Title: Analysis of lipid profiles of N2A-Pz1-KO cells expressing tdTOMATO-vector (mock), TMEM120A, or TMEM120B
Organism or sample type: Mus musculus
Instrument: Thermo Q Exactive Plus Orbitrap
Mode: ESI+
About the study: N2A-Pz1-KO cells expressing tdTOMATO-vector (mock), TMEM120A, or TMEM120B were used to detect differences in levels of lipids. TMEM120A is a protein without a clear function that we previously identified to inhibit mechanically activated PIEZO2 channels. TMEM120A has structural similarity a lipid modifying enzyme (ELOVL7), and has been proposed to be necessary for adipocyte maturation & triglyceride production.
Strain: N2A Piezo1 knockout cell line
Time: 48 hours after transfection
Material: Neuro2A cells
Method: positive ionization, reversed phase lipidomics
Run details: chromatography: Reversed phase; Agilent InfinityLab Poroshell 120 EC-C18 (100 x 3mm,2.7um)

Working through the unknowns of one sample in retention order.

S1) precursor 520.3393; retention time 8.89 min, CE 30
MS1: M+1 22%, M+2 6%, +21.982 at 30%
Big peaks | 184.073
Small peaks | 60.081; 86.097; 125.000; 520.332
Likely formula C26H50NO7P ([M+H]+, ion C26H51NO7P+). Class: Glycerophospholipids. (p = 0.95).
Fragment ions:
  184.073 C5H15NO4P+
  86.097 C5H12N+

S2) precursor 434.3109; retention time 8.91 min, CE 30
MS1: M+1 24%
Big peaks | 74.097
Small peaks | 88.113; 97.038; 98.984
Fragments with one fitting formula: 74.097 C4H12N+. Tentative formulas, best first: C22H44NO7+ (48% of fragment height).

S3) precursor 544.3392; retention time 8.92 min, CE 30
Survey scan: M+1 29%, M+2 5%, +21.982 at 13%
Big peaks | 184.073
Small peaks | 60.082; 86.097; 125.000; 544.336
Tentatively the lipid LPC 20:4 (C28H50NO7P, [M+H]+). (p = 0.53).
Fragment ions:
  544.336 precursor
  184.073 C5H15NO4P+
  125.000 C2H6O4P+
  86.097 C5H12N+
